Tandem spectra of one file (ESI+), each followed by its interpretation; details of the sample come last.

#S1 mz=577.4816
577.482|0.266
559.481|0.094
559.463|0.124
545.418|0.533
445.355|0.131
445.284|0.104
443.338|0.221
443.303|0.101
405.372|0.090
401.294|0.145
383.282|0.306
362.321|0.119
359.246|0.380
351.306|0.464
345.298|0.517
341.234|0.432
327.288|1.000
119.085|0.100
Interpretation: Tentative composition C36H65O5+. It comes off at 3.2 min.

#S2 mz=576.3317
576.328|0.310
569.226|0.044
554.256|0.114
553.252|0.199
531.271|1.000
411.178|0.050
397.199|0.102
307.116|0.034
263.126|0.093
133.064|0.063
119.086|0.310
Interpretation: Low-mass fragments fit 119.086 C9H11+. Formula candidates: C35H46NO6+ 0.10. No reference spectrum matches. It comes off at 3.1 min.

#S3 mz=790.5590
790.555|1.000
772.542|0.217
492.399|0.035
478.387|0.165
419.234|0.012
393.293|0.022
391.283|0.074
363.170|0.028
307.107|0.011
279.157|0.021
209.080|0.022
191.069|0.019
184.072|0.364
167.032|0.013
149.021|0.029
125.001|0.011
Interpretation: Tentative composition C42H81NO10P+. Likely class: Glycerophospholipids. (p = 0.67). It comes off at 3.6 min.
Annotated peaks: 790.555: C42H81NO10P+ (precursor) | 772.542: C42H79NO9P+ | 478.387: C29H52NO4+ | 391.283: C24H39O4+ | 363.170: C20H28O4P+ | 279.157: C16H23O4+ | 209.080: C11H13O4+ | 191.069: C11H11O3+ | 184.072: C5H15NO4P+

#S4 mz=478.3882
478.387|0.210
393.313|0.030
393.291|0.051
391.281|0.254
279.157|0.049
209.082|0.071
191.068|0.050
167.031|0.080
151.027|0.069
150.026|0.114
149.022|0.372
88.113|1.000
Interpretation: Tentative composition C29H52NO4+. (p = 0.83). It comes off at 3.5 min.
Annotated peaks: 478.387: C29H52NO4+ (precursor) | 391.281: C24H39O4+ | 279.157: C16H23O4+ | 149.022: C8H5O3+ | 88.113: C5H14N+

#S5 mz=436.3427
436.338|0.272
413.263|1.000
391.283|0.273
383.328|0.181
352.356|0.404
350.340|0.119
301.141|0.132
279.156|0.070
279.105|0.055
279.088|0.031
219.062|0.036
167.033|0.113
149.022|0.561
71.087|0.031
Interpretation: The ion is C26H46NO4+. Likely class: Benzene and substituted derivatives. A better scan would help confirm this. (p = 0.97). It comes off at 5.2 min.
Annotated peaks: 436.338: C26H46NO4+ (precursor) | 391.283: C24H39O4+ | 352.356: C23H46NO+ | 350.340: C23H44NO+ | 167.033: C8H7O4+ | 149.022: C8H5O3+

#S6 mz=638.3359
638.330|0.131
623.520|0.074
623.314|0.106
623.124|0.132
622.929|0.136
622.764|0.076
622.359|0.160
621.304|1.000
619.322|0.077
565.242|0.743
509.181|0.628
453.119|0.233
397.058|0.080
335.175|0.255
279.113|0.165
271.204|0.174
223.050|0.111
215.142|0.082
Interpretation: Tentative composition C33H54NO7P2+. It comes off at 4.8 min.

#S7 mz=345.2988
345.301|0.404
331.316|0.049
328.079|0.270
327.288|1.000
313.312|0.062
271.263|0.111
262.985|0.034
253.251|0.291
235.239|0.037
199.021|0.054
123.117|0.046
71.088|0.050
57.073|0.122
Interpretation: A weak lead: MG 17:0, C20H40O4, [M+H]+. A better scan would help confirm this. (p = 0.69). It comes off at 3.3 min.
Annotated peaks: 345.301: C20H41O4+ (precursor) | 327.288: C20H39O3+ | 271.263: C17H35O2+ | 253.251: C17H33O+ | 123.117: C9H15+

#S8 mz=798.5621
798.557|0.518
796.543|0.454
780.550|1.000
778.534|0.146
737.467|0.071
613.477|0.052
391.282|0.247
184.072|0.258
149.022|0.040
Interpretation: Probably PC 36:4;O, C44H80NO9P, as [M+H]+. (p = 0.77). It comes off at 4.4 min.
Annotated peaks: 798.557: C44H81NO9P+ (precursor) | 780.550: C44H79NO8P+ | 391.282: C24H39O4+ | 184.072: C5H15NO4P+

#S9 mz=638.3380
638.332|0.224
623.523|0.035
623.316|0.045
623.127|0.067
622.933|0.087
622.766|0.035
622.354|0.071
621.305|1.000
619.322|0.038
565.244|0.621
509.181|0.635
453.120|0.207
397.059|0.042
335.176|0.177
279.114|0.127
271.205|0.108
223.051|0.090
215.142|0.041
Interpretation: Tentative composition C33H54NO7P2+. (p = 0.59). It comes off at 4.9 min.
Annotated peaks: 638.332: C33H54NO7P2+ (precursor) | 621.305: C33H51O7P2+ | 565.244: C29H43O7P2+ | 509.181: C25H35O7P2+ | 453.120: C21H27O7P2+ | 397.059: C17H19O7P2+ | 335.176: C19H28O3P+ | 279.114: C15H20O3P+ | 271.205: C19H27O+ | 223.051: C11H12O3P+ | 215.142: C15H19O+
Ranked candidates for C33H50O7P2 [M+NH4]+: CC(C)(C)c1ccc(OP2OCC3(CO2)COP(=O)(Oc2ccc(C(C)(C)C)cc2C(C)(C)C)OC3)c(C(C)(C)C)c1 39% | none of these 61%

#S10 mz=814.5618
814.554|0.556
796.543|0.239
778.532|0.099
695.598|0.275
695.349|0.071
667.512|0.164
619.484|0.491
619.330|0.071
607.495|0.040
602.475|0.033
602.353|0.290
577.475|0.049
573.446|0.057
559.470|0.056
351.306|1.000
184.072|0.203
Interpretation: Tentative composition C44H81NO10P+. A better scan would help confirm this. (p = 0.57). It comes off at 3.3 min.
Annotated peaks: 814.554: C44H81NO10P+ (precursor) | 796.543: C44H79NO9P+ | 778.532: C44H77NO8P+ | 619.484: C38H68O4P+ | 602.353: C31H55O9P+• | 577.475: C36H66O3P+ | 573.446: C36H61O5+ | 559.470: C36H63O4+ | 184.072: C5H15NO4P+

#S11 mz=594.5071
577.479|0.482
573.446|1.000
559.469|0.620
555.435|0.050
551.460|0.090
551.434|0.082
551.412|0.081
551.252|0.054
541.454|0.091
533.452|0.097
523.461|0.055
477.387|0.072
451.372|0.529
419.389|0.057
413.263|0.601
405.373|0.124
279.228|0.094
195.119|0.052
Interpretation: Tentative composition C36H68NO5+. Much of the strong signal is not assigned to this ion. It comes off at 3.2 min.

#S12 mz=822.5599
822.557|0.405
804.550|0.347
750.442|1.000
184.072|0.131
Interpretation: Tentative composition C46H81NO9P+. A better scan would help confirm this. Much of the strong signal is not assigned to this ion. It comes off at 4.2 min.

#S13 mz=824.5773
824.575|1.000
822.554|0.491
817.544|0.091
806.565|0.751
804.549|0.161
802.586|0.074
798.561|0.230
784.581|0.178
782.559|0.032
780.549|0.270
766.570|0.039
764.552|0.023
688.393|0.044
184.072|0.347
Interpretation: Ion C46H83NO9P+, likely [M+H]+ of C46H82NO9P; structure open. Likely class: Glycerophospholipids. A better scan would help confirm this. (p = 0.84). It comes off at 5.1 min.
Annotated peaks: 824.575: C46H83NO9P+ (precursor) | 806.565: C46H81NO8P+ | 798.561: C44H81NO9P+ | 780.549: C44H79NO8P+ | 766.570: C44H81NO7P+ | 184.072: C5H15NO4P+

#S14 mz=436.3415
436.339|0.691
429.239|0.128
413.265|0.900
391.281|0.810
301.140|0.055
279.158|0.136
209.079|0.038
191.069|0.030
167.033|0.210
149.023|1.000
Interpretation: Ion C26H46NO4+, likely [M+NH4]+ of C26H42O4; structure open. Likely class: Benzene and substituted derivatives. A better scan would help confirm this. (p = 0.88). It comes off at 4.0 min.
Annotated peaks: 436.339: C26H46NO4+ (precursor) | 391.281: C24H39O4+ | 279.158: C16H23O4+ | 167.033: C8H7O4+ | 149.023: C8H5O3+

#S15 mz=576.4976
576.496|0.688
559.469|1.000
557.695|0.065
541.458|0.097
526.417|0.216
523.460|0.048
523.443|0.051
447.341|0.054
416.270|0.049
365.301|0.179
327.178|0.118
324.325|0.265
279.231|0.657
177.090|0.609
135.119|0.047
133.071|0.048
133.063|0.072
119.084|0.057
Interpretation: Tentative composition C36H66NO4+. (p = 0.79). It comes off at 4.3 min.
Annotated peaks: 576.496: C36H66NO4+ (precursor) | 559.469: C36H63O4+ | 541.458: C36H61O3+ | 324.325: C21H42NO+ | 279.231: C18H31O2+ | 177.090: C11H13O2+ | 133.063: C9H9O+ | 119.084: C9H11+

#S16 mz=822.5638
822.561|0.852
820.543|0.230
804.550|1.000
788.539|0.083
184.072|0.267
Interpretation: Probably PC 38:6;O, C46H80NO9P, as [M+H]+. A better scan would help confirm this. (p = 0.82). It comes off at 4.5 min.
Annotated peaks: 822.561: C46H81NO9P+ (precursor) | 804.550: C46H79NO8P+ | 184.072: C5H15NO4P+

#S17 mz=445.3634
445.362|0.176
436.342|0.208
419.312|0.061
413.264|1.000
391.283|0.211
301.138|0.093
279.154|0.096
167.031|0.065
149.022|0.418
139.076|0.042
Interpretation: Tentative composition C29H49O3+. A better scan would help confirm this. Much of the strong signal is not assigned to this ion. It comes off at 5.0 min.

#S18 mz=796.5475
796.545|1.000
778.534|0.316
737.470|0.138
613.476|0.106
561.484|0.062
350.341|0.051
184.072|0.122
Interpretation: Tentative composition C44H79NO9P+. (p = 0.58). It comes off at 4.4 min.
Annotated peaks: 796.545: C44H79NO9P+ (precursor) | 778.534: C44H77NO8P+ | 737.470: C41H70O9P+ | 561.484: C36H65O4+ | 350.341: C23H44NO+ | 184.072: C5H15NO4P+

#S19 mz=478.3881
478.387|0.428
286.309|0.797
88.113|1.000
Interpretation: Tentative composition C29H52NO4+. A better scan would help confirm this. It comes off at 3.8 min.

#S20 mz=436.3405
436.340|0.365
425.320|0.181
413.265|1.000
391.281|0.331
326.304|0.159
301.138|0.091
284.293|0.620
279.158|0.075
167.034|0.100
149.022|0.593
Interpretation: The ion is C26H46NO4+. Likely class: Benzene and substituted derivatives. A better scan would help confirm this. (p = 0.98). It comes off at 3.5 min.
Annotated peaks: 436.340: C26H46NO4+ (precursor) | 391.281: C24H39O4+ | 326.304: C20H40NO2+ | 284.293: C18H38NO+ | 279.158: C16H23O4+ | 167.034: C8H7O4+ | 149.022: C8H5O3+

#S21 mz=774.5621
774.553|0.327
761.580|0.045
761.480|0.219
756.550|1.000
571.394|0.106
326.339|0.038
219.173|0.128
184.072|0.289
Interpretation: A weak lead: PC 34:2;O, C42H80NO9P, [M+H]+. (p = 0.60). It comes off at 4.2 min.
Annotated peaks: 756.550: C42H79NO8P+ | 571.394: C28H60O9P+ | 219.173: C15H23O+ | 184.072: C5H15NO4P+

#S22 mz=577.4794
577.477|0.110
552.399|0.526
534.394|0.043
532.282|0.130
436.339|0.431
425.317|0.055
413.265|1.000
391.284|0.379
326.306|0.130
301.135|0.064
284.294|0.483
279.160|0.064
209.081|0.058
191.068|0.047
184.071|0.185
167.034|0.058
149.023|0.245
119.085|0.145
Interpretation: Tentative composition C36H65O5+. A better scan would help confirm this. Much of the strong signal is not assigned to this ion. It comes off at 3.5 min.

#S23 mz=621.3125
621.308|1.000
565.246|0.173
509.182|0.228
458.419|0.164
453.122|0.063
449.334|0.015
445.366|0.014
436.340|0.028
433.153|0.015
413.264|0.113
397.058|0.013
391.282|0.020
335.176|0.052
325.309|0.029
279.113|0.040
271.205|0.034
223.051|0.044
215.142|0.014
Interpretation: Tentative composition C33H51O7P2+. (p = 0.66). It comes off at 5.0 min.
Annotated peaks: 621.308: C33H51O7P2+ (precursor) | 565.246: C29H43O7P2+ | 509.182: C25H35O7P2+ | 453.122: C21H27O7P2+ | 445.366: C29H49O3+ | 433.153: C19H31O7P2+ | 397.058: C17H19O7P2+ | 391.282: C24H39O4+ | 335.176: C19H28O3P+ | 325.309: C21H41O2+ | 271.205: C19H27O+ | 223.051: C11H12O3P+ | 215.142: C15H19O+
Ranked candidates for C33H50O7P2 [M+H]+: CC(C)(C)c1ccc(OP2OCC3(CO2)COP(=O)(Oc2ccc(C(C)(C)C)cc2C(C)(C)C)OC3)c(C(C)(C)C)c1 10% | CC(C)(C)c1ccc(OP2(=O)CC3(CO2)COP(=O)(Oc2ccc(C(C)(C)C)cc2C(C)(C)C)OC3)c(C(C)(C)C)c1 (in silico) 3% | none of these 87%

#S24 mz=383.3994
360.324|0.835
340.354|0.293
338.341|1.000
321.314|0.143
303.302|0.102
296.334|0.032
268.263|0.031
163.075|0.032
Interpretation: Tentative composition C24H51N2O+. A better scan would help confirm this. It comes off at 4.7 min.

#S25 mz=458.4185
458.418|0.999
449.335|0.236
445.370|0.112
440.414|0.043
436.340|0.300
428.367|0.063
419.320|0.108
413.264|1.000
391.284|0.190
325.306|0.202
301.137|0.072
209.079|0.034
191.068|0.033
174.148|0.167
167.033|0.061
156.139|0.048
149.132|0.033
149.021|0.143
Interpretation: The ion is C27H56NO4+. A better scan would help confirm this. Much of the strong signal is not assigned to this ion. It comes off at 5.0 min.

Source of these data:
Sample origin: Homo sapiens
Study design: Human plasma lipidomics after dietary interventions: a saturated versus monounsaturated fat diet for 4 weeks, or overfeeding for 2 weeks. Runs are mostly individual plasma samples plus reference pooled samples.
Material: plasma
Data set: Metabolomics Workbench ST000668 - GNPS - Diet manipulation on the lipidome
